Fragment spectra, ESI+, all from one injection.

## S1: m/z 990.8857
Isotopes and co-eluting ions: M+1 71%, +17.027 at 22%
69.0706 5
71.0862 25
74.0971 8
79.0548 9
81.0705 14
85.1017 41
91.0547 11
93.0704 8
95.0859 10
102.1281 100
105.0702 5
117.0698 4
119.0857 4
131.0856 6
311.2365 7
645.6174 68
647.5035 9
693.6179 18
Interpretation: Ion formula probably C65H116NO5+. Eluted at 1012 s. Collision energy 40.
Assigned peaks: m/z 69.0706 C5H9+; m/z 71.0862 C5H11+; m/z 79.0548 C6H7+; m/z 81.0705 C6H9+; m/z 85.1017 C6H13+; m/z 91.0547 C7H7+; m/z 93.0704 C7H9+; m/z 95.0859 C7H11+; m/z 105.0702 C8H9+; m/z 117.0698 C9H9+; m/z 119.0857 C9H11+; m/z 131.0856 C10H11+; m/z 311.2365 C22H31O+; m/z 645.6174 C43H81O3+; m/z 693.6179 C47H81O3+

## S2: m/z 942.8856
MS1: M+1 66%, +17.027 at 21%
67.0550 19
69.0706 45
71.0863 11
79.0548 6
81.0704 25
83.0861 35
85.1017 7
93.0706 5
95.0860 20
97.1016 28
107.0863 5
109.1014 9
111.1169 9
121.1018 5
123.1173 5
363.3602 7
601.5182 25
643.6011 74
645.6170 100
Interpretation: Ion formula probably C61H116NO5+. Eluted at 1020 s. Collision energy 40.
Assigned peaks: m/z 67.0550 C5H7+; m/z 69.0706 C5H9+; m/z 71.0863 C5H11+; m/z 79.0548 C6H7+; m/z 81.0704 C6H9+; m/z 83.0861 C6H11+; m/z 85.1017 C6H13+; m/z 93.0706 C7H9+; m/z 95.0860 C7H11+; m/z 97.1016 C7H13+; m/z 107.0863 C8H11+; m/z 109.1014 C8H13+; m/z 111.1169 C8H15+; m/z 121.1018 C9H13+; m/z 123.1173 C9H15+; m/z 601.5182 C39H69O4+; m/z 643.6011 C43H79O3+; m/z 645.6170 C43H81O3+

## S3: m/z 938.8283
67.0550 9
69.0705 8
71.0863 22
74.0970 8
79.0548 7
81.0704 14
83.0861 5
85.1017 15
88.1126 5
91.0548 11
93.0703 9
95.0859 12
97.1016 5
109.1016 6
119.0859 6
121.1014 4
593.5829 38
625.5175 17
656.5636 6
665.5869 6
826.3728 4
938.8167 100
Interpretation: Ion formula probably C59H110NaO6+. What was isolated is the M+1 isotope of that ion. The spectrum may be mixed. Eluted at 1014 s. Collision energy 40.

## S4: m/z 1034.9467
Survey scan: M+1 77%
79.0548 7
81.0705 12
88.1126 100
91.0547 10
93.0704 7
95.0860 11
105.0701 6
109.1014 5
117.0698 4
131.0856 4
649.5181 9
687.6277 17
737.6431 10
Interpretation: By mass alone: 105.0701 C8H9+, 95.0860 C7H11+, 93.0704 C7H9+, 91.0547 C7H7+, 88.1126 C5H14N+, 81.0705 C6H9+, 79.0548 C6H7+. Eluted at 1010 s. Collision energy 40.

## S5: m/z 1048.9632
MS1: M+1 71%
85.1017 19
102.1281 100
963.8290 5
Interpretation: By mass alone: 102.1281 C6H16N+, 85.1017 C6H13+. Eluted at 1011 s. Collision energy 40.

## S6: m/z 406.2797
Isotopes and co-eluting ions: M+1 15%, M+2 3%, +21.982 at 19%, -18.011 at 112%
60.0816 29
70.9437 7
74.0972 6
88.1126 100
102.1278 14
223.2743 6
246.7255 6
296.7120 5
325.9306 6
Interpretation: Formula candidates: C20H40NO7+, score 0.68. By mass alone: 102.1278 C6H16N+, 88.1126 C5H14N+, 74.0972 C4H12N+, 60.0816 C3H10N+. Eluted at 1016 s. Collision energy 40.

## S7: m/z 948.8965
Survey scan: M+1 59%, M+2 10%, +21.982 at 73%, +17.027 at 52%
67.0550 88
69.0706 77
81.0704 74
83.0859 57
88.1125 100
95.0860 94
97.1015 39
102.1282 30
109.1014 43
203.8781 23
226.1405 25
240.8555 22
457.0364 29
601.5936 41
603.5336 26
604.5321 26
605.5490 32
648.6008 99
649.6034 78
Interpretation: Ion formula probably C60H118NO6+. This scan alone may not settle the call. Eluted at 1017 s. Collision energy 40.
Assigned peaks: m/z 67.0550 C5H7+; m/z 69.0706 C5H9+; m/z 81.0704 C6H9+; m/z 83.0859 C6H11+; m/z 88.1125 C5H14N+; m/z 95.0860 C7H11+; m/z 97.1015 C7H13+; m/z 102.1282 C6H16N+; m/z 109.1014 C8H13+; m/z 601.5936 C41H77O2+; m/z 605.5490 C39H73O4+

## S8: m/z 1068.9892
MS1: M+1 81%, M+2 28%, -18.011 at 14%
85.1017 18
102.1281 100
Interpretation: Ion formula probably C69H130NO6+. This spectrum alone may not be enough to confirm it. Eluted at 1013 s. Collision energy 40.
Assigned peaks: m/z 85.1017 C6H13+

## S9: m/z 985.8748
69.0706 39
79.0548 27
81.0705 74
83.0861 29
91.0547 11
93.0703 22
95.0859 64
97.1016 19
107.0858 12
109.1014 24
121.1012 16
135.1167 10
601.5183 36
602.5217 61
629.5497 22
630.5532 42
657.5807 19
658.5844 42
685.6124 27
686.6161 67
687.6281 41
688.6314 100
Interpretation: By mass alone: 135.1167 C10H15+, 121.1012 C9H13+, 109.1014 C8H13+, 107.0858 C8H11+, 97.1016 C7H13+, 95.0859 C7H11+, 93.0703 C7H9+, 91.0547 C7H7+, 83.0861 C6H11+, 81.0705 C6H9+, 79.0548 C6H7+, 69.0706 C5H9+. The spectrum may be mixed. Eluted at 1013 s. Collision energy 40.

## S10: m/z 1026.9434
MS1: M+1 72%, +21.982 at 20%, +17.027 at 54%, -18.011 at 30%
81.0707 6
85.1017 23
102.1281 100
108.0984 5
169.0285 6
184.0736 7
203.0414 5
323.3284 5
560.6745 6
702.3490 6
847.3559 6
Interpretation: Composition C66H124NO6+; not identified further. Likely class: Glycerolipids. This scan alone may not settle the call. Eluted at 1019 s. Collision energy 40.
Assigned peaks: m/z 81.0707 C6H9+; m/z 85.1017 C6H13+

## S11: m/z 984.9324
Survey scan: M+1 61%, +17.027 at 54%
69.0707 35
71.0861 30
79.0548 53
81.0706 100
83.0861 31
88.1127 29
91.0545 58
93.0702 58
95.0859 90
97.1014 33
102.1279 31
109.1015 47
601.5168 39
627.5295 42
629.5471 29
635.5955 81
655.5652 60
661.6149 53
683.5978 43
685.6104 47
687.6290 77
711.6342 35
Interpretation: Ion formula probably C64H122NO5+. Another ion of the same compound would help confirm this. Eluted at 1021 s. Collision energy 40.
Assigned peaks: m/z 69.0707 C5H9+; m/z 71.0861 C5H11+; m/z 79.0548 C6H7+; m/z 81.0706 C6H9+; m/z 83.0861 C6H11+; m/z 88.1127 C5H14N+; m/z 91.0545 C7H7+; m/z 93.0702 C7H9+; m/z 95.0859 C7H11+; m/z 97.1014 C7H13+; m/z 102.1279 C6H16N+; m/z 109.1015 C8H13+; m/z 635.5955 C41H79O4+; m/z 661.6149 C43H81O4+; m/z 687.6290 C45H83O4+

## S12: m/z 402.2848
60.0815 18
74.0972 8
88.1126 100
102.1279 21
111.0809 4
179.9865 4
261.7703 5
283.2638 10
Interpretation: Formula candidates: C21H40NO6+, score 0.85. Under C21H40NO6+: fragments: 283.2638 C18H35O2+, 111.0809 C7H11O+, 102.1279 C6H16N+, 88.1126 C5H14N+, 74.0972 C4H12N+, 60.0815 C3H10N+. The spectrum may be mixed. Eluted at 1016 s. Collision energy 40.

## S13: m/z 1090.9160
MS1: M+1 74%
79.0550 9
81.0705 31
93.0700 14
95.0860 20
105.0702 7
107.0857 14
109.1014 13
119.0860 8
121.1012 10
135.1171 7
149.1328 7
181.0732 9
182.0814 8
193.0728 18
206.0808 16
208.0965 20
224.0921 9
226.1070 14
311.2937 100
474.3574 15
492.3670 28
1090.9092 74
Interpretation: By mass alone: 149.1328 C11H17+, 135.1171 C10H15+, 121.1012 C9H13+, 119.0860 C9H11+, 109.1014 C8H13+, 107.0857 C8H11+, 105.0702 C8H9+, 95.0860 C7H11+, 93.0700 C7H9+, 81.0705 C6H9+, 79.0550 C6H7+. Eluted at 1013 s. Collision energy 40.

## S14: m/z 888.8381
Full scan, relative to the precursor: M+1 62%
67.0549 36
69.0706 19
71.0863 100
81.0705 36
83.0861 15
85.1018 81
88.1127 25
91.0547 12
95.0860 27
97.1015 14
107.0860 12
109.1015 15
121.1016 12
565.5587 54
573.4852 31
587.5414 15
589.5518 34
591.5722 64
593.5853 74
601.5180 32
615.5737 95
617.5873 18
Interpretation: Ion formula probably C57H110NO5+. This scan alone may not settle the call. Eluted at 1010 s. Collision energy 40.
Assigned peaks: m/z 67.0549 C5H7+; m/z 69.0706 C5H9+; m/z 71.0863 C5H11+; m/z 81.0705 C6H9+; m/z 83.0861 C6H11+; m/z 85.1018 C6H13+; m/z 91.0547 C7H7+; m/z 95.0860 C7H11+; m/z 97.1015 C7H13+; m/z 107.0860 C8H11+; m/z 109.1015 C8H13+; m/z 121.1016 C9H13+; m/z 565.5587 C37H73O3+; m/z 587.5414 C39H71O3+; m/z 591.5722 C39H75O3+; m/z 593.5853 C39H77O3+; m/z 615.5737 C41H75O3+; m/z 617.5873 C41H77O3+

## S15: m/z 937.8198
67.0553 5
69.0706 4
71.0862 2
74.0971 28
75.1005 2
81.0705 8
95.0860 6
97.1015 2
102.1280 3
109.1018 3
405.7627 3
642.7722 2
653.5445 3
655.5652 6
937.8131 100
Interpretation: By mass alone: 109.1018 C8H13+, 102.1280 C6H16N+, 97.1015 C7H13+, 95.0860 C7H11+, 81.0705 C6H9+, 74.0971 C4H12N+, 71.0862 C5H11+, 69.0706 C5H9+, 67.0553 C5H7+. Eluted at 1013 s. Collision energy 40.

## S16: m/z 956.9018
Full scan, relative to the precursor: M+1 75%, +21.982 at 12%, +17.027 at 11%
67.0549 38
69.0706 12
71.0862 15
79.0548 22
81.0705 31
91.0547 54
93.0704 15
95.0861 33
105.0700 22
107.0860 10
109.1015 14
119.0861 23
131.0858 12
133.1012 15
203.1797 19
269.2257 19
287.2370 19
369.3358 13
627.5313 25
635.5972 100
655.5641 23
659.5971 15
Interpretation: Ion formula probably C62H118NO5+. Another ion of the same compound would help confirm this. Eluted at 1011 s. Collision energy 40.
Assigned peaks: m/z 67.0549 C5H7+; m/z 69.0706 C5H9+; m/z 71.0862 C5H11+; m/z 79.0548 C6H7+; m/z 81.0705 C6H9+; m/z 91.0547 C7H7+; m/z 93.0704 C7H9+; m/z 95.0861 C7H11+; m/z 105.0700 C8H9+; m/z 107.0860 C8H11+; m/z 109.1015 C8H13+; m/z 119.0861 C9H11+; m/z 131.0858 C10H11+; m/z 133.1012 C10H13+; m/z 203.1797 C15H23+; m/z 269.2257 C20H29+; m/z 287.2370 C20H31O+; m/z 369.3358 C23H45O3+; m/z 635.5972 C41H79O4+; m/z 659.5971 C43H79O4+

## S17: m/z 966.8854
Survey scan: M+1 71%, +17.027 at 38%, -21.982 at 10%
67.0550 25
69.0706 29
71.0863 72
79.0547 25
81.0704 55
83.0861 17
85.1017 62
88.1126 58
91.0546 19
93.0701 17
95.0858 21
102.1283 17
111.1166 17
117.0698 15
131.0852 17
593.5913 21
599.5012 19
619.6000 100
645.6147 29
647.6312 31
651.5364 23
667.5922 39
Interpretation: Ion formula probably C63H116NO5+. Another ion of the same compound would help confirm this. Eluted at 1018 s. Collision energy 40.
Assigned peaks: m/z 67.0550 C5H7+; m/z 69.0706 C5H9+; m/z 71.0863 C5H11+; m/z 79.0547 C6H7+; m/z 81.0704 C6H9+; m/z 83.0861 C6H11+; m/z 85.1017 C6H13+; m/z 88.1126 C5H14N+; m/z 91.0546 C7H7+; m/z 93.0701 C7H9+; m/z 95.0858 C7H11+; m/z 102.1283 C6H16N+; m/z 111.1166 C8H15+; m/z 117.0698 C9H9+; m/z 131.0852 C10H11+; m/z 667.5922 C44H77NO3+•

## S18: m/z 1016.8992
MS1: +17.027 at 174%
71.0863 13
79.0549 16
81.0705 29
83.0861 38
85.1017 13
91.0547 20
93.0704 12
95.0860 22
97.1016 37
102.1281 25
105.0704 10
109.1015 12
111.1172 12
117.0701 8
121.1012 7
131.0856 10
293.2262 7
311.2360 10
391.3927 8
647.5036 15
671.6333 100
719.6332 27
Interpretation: Ion formula probably C67H118NO5+. Another ion of the same compound would help confirm this. Eluted at 1009 s. Collision energy 40.
Assigned peaks: m/z 71.0863 C5H11+; m/z 79.0549 C6H7+; m/z 81.0705 C6H9+; m/z 83.0861 C6H11+; m/z 85.1017 C6H13+; m/z 91.0547 C7H7+; m/z 93.0704 C7H9+; m/z 95.0860 C7H11+; m/z 97.1016 C7H13+; m/z 102.1281 C6H16N+; m/z 105.0704 C8H9+; m/z 109.1015 C8H13+; m/z 111.1172 C8H15+; m/z 117.0701 C9H9+; m/z 121.1012 C9H13+; m/z 131.0856 C10H11+; m/z 293.2262 C22H29+; m/z 311.2360 C22H31O+; m/z 391.3927 C27H51O+; m/z 647.5036 C43H67O4+; m/z 671.6333 C45H83O3+; m/z 719.6332 C49H83O3+

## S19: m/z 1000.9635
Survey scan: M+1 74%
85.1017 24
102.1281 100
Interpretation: Ion formula probably C65H126NO5+. Another ion of the same compound would help confirm this. Eluted at 1021 s. Collision energy 40.
Assigned peaks: m/z 85.1017 C6H13+; m/z 102.1281 C6H16N+

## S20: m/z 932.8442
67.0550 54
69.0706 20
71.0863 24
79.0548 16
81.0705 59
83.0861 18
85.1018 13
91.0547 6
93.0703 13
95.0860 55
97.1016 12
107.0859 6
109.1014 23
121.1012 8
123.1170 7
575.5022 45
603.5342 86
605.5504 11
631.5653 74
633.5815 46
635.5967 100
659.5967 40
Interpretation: By mass alone: 123.1170 C9H15+, 121.1012 C9H13+, 109.1014 C8H13+, 107.0859 C8H11+, 97.1016 C7H13+, 95.0860 C7H11+, 93.0703 C7H9+, 91.0547 C7H7+, 85.1018 C6H13+, 83.0861 C6H11+, 81.0705 C6H9+, 79.0548 C6H7+, 71.0863 C5H11+, 69.0706 C5H9+, 67.0550 C5H7+. The spectrum may be mixed. Eluted at 1015 s. Collision energy 40.

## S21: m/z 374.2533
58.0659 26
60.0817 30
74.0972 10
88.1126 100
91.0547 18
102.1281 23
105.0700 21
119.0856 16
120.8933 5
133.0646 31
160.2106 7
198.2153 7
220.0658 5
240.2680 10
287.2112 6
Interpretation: Ion formula probably C19H36NO6+. The spectrum may be mixed. Eluted at 1016 s. Collision energy 40.
Assigned peaks: m/z 58.0659 C3H8N+; m/z 60.0817 C3H10N+; m/z 74.0972 C4H12N+; m/z 88.1126 C5H14N+; m/z 91.0547 C7H7+; m/z 102.1281 C6H16N+; m/z 105.0700 C8H9+; m/z 119.0856 C9H11+; m/z 133.0646 C9H9O+; m/z 240.2680 C16H34N+

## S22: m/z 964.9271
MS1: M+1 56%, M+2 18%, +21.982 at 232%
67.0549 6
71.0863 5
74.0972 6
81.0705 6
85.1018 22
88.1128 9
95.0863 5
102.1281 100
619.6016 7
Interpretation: Ion formula probably C61H122NO6+. Eluted at 1015 s. Collision energy 40.
Assigned peaks: m/z 67.0549 C5H7+; m/z 71.0863 C5H11+; m/z 81.0705 C6H9+; m/z 85.1018 C6H13+; m/z 95.0863 C7H11+; m/z 619.6016 C41H79O3+

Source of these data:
Source: Mus musculus
Mass spectrometer: Thermo Q Exactive Plus Orbitrap
Sample: treatment: sham surgery (control); time: 3 days post-surgery; material: heart; method: positive ion mode, reversed phase C18; genotype: Fgf21 floxed control (wild type); surgery: Sham
Title: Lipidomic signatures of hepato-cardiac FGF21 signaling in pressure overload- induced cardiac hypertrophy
